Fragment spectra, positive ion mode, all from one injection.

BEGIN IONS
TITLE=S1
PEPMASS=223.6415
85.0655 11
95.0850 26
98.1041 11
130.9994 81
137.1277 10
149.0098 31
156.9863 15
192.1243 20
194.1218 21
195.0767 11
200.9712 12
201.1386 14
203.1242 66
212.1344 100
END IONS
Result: Formula: undetermined. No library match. Eluted at 9.6 min.

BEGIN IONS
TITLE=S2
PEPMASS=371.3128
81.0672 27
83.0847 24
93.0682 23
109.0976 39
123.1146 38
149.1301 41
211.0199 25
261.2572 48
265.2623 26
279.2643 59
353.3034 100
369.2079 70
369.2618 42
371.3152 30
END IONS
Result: Ion formula probably C22H43O4+. Eluted at 10.2 min.

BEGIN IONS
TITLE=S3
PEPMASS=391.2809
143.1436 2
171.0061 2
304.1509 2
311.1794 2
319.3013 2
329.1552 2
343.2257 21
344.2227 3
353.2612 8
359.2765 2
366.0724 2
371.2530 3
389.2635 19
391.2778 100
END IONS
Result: Ion formula probably C22H40NaO4+. Another ion of the same compound would help confirm this. Eluted at 9.5 min.

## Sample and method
Source: Mus musculus
Mass spectrometer: maXis
Preparation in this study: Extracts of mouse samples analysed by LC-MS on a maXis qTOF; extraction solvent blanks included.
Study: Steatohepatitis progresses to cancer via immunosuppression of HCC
